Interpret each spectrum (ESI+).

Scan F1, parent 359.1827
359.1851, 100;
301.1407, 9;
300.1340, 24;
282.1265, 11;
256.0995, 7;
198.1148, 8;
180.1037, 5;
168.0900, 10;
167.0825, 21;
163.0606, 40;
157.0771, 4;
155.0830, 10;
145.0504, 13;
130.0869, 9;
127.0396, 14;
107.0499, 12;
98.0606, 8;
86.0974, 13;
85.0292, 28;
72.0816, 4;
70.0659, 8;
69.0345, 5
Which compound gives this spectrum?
Ranked ion formulas (unconfirmed): C16H27N2O7+ (score 0.74, explains 71%). Top candidate: [M+H]+ of C16H26N2O7. Assuming C16H27N2O7+: main product ions: 301.1407 C13H21N2O6+, 180.1037 C10H14NO2+, 167.0825 C8H11N2O2+, 163.0606 C6H11O5+, 157.0771 C10H9N2+, 155.0830 C7H11N2O2+, 145.0504 C6H9O4+, 130.0869 C6H12NO2+, 127.0396 C6H7O3+, 107.0499 C7H7O+, 98.0606 C5H8NO+, 86.0974 C5H12N+, 85.0292 C4H5O2+, 72.0816 C4H10N+, 70.0659 C4H8N+, 69.0345 C4H5O+. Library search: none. tR 2.0 min.

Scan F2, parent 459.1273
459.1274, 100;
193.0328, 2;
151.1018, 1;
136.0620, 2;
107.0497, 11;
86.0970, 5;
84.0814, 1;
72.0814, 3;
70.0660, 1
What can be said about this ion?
Low-mass fragments fit 107.0497 C7H7O+, 86.0970 C5H12N+, 84.0814 C5H10N+, 72.0814 C4H10N+. Possible markers: 86.0970 (leucine or isoleucine immonium). Formula: undetermined. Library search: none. tR 2.1 min.

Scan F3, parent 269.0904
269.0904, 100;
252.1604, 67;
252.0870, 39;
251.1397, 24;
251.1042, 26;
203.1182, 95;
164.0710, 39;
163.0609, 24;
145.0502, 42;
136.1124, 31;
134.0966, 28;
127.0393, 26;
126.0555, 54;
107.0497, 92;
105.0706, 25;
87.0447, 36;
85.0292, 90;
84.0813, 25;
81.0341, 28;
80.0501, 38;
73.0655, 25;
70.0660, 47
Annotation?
Low-mass fragments fit 163.0609 C6H11O5+, 145.0502 C6H9O4+, 127.0393 C6H7O3+, 126.0555 C6H8NO2+, 107.0497 C7H7O+, 105.0706 C8H9+, 87.0447 C4H7O2+, 85.0292 C4H5O2+, 84.0813 C5H10N+, 81.0341 C5H5O+, 80.0501 C5H6N+, 73.0655 C4H9O+. Possible markers: 163.0609 (hexose oxonium), 84.0813 (lysine or pipecolate immonium). Formula: undetermined. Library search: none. tR 2.1 min.

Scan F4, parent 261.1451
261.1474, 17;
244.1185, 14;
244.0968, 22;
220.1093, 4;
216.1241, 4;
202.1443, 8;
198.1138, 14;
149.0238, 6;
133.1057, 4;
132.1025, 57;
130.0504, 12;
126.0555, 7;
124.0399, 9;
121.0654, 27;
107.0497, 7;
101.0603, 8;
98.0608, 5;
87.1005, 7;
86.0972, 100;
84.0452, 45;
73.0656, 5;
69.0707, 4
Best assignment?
Tentatively 2-[[(4S)-4-amino-4-carboxybutanoyl]amino]hexanoic acid, CCCCC(NC(=O)CCC(N)C(=O)O)C(=O)O or a related isomer (C11H20N2O5, [M+H]+). Likely class: Carboxylic acids and derivatives. tR 2.0 min.
Peaks:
m/z 73.0656 C4H9O+
m/z 84.0452 C4H6NO+
m/z 86.0972 C5H12N+
m/z 98.0608 C5H8NO+
m/z 101.0603 C5H9O2+
m/z 107.0497 C7H7O+
m/z 121.0654 C8H9O+
m/z 124.0399 C6H6NO2+
m/z 126.0555 C6H8NO2+
m/z 130.0504 C5H8NO3+
m/z 132.1025 C6H14NO2+
m/z 198.1138 C10H16NO3+
m/z 202.1443 C10H20NO3+
m/z 216.1241 C10H18NO4+
m/z 244.1185 C11H18NO5+
m/z 261.1474 precursor
Chance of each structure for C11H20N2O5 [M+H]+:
0.30 gamma-Glutamylleucine, CC(C)CC(NC(=O)CCC(N)C(=O)O)C(=O)O
0.15 gamma-Glu-Ile, CCC(C)C(NC(=O)CCC(N)C(=O)O)C(=O)O
0.08 2-[[(4S)-4-amino-4-carboxybutanoyl]amino]hexanoic acid, CCCCC(NC(=O)CCC(N)C(=O)O)C(=O)O
0.47 something else

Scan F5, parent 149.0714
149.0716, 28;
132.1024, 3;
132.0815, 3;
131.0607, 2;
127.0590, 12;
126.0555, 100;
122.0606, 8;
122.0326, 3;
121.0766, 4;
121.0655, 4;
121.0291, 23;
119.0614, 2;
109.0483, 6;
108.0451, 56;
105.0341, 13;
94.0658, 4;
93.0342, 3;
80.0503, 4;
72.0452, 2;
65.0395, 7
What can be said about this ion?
Ion formula probably C8H9N2O+. tR 2.0 min.

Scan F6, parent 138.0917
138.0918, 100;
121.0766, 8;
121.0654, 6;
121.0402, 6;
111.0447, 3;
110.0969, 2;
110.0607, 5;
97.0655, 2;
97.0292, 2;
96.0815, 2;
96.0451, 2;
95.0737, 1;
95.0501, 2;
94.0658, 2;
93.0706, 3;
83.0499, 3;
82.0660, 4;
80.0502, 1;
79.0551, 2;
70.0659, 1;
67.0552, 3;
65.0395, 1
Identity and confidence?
Composition C8H12NO+; not identified further. tR 2.0 min.
Peaks:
m/z 65.0395 C5H5+
m/z 67.0552 C5H7+
m/z 70.0659 C4H8N+
m/z 79.0551 C6H7+
m/z 80.0502 C5H6N+
m/z 82.0660 C5H8N+
m/z 83.0499 C5H7O+
m/z 93.0706 C7H9+
m/z 94.0658 C6H8N+
m/z 95.0501 C6H7O+
m/z 96.0451 C5H6NO+
m/z 96.0815 C6H10N+
m/z 97.0655 C6H9O+
m/z 110.0607 C6H8NO+
m/z 110.0969 C7H12N+
m/z 121.0654 C8H9O+
m/z 138.0918 precursor

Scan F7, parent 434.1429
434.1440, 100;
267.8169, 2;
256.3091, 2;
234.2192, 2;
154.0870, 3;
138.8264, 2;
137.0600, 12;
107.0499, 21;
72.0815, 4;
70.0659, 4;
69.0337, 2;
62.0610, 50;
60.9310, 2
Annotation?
Low-mass fragments fit 154.0870 C8H12NO2+, 107.0499 C7H7O+, 72.0815 C4H10N+, 70.0659 C4H8N+. Formula: undetermined. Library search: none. tR 2.0 min.

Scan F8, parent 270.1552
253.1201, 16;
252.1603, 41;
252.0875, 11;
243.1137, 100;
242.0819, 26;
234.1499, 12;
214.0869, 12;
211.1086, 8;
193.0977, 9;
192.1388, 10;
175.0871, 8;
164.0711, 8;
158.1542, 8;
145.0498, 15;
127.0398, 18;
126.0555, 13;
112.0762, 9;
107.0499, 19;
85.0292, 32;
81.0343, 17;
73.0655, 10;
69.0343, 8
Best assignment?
Ion formula probably C10H24NO7+. A better scan would help confirm this. Some main peaks are unassigned, so the spectrum may be mixed. tR 2.0 min.

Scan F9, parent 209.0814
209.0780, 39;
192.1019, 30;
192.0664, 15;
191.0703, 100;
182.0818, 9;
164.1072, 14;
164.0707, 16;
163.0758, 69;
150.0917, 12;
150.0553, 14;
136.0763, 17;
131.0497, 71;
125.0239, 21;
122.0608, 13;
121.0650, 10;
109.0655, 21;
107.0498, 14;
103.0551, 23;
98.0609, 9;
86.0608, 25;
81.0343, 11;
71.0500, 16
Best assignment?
Ion formula probably C11H13O4+. This ion alone may not settle the call. tR 2.0 min.
Peaks:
m/z 71.0500 C4H7O+
m/z 81.0343 C5H5O+
m/z 103.0551 C8H7+
m/z 107.0498 C7H7O+
m/z 109.0655 C7H9O+
m/z 121.0650 C8H9O+
m/z 125.0239 C6H5O3+
m/z 131.0497 C9H7O+
m/z 163.0758 C10H11O2+
m/z 191.0703 C11H11O3+

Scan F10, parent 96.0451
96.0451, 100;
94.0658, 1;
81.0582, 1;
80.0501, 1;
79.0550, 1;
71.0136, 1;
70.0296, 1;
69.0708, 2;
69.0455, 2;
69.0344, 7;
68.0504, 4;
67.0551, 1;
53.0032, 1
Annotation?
Losses from the precursor: HCN to 69.0344, CO to 68.0504. Low-mass fragments fit 80.0501 C5H6N+, 70.0296 C3H4NO+. Formula: undetermined. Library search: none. tR 2.0 min.

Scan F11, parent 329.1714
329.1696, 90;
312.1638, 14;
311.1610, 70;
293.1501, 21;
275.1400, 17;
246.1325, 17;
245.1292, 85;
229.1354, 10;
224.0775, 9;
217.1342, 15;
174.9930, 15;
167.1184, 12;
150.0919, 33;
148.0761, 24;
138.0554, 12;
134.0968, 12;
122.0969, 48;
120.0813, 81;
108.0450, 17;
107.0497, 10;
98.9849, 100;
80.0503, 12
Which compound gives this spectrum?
Losses from the precursor: H2O to 311.1610, 2 H2O to 293.1501, 3 H2O to 275.1400, C6H10O5 to 167.1184. Low-mass fragments fit 167.1184 C9H15N2O+, 150.0919 C9H12NO+, 148.0761 C9H10NO+, 138.0554 C7H8NO2+, 134.0968 C9H12N+, 122.0969 C8H12N+, 120.0813 C8H10N+, 108.0450 C6H6NO+, 107.0497 C7H7O+, 80.0503 C5H6N+. Possible markers: 120.0813 (phenylalanine immonium). Formula: undetermined. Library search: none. tR 2.0 min.

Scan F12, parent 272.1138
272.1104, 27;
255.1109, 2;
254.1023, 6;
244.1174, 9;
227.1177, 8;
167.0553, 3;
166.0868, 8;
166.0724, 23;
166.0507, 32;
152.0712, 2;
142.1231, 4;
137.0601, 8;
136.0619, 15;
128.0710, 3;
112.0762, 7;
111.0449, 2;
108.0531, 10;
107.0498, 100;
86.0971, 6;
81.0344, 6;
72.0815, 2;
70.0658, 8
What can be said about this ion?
Ion formula probably C12H18NO6+. A better scan would help confirm this. tR 2.1 min.
Peaks:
m/z 70.0658 C4H8N+
m/z 81.0344 C5H5O+
m/z 86.0971 C5H12N+
m/z 107.0498 C7H7O+
m/z 112.0762 C6H10NO+
m/z 136.0619 C4H10NO4+
m/z 137.0601 C8H9O2+
m/z 166.0507 C8H8NO3+
m/z 166.0724 C5H12NO5+
m/z 166.0868 C9H12NO2+

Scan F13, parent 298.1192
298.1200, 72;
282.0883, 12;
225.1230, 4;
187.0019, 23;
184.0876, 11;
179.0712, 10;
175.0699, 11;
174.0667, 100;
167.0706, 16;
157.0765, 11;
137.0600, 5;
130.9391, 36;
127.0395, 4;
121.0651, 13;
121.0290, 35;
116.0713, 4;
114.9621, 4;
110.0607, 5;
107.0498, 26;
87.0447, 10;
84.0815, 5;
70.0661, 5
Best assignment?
Low-mass fragments fit 174.0667 C9H8N3O+, 157.0765 C10H9N2+, 121.0651 C8H9O+, 107.0498 C7H7O+, 87.0447 C4H7O2+, 84.0815 C5H10N+. Formula: undetermined. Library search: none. tR 2.0 min.

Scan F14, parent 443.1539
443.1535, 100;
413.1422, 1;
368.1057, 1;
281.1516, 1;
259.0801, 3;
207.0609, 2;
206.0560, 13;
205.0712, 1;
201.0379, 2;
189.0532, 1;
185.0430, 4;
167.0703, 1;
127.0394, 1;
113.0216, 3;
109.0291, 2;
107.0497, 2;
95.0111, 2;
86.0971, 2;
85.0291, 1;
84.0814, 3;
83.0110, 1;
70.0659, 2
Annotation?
Low-mass fragments fit 127.0394 C6H7O3+, 109.0291 C6H5O2+, 107.0497 C7H7O+, 86.0971 C5H12N+, 85.0291 C4H5O2+, 84.0814 C5H10N+, 70.0659 C4H8N+. Possible markers: 84.0814 (lysine or pipecolate immonium). Formula: undetermined. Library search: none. tR 2.0 min.

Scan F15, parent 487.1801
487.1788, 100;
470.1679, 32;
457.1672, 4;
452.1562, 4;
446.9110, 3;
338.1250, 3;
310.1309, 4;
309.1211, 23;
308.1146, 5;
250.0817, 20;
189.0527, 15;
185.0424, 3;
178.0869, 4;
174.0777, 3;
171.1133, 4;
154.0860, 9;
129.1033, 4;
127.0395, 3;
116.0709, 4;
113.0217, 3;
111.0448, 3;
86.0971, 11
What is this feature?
Low-mass fragments fit 171.1133 C8H15N2O2+, 129.1033 C6H13N2O+, 127.0395 C6H7O3+, 116.0709 C5H10NO2+, 111.0448 C6H7O2+, 86.0971 C5H12N+. Possible markers: 86.0971 (leucine or isoleucine immonium). Formula: undetermined. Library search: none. tR 2.0 min.

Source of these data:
Organism or sample type: Cyrtopodium glutiniferum
Instrument: Q Exactive Plus
Preparation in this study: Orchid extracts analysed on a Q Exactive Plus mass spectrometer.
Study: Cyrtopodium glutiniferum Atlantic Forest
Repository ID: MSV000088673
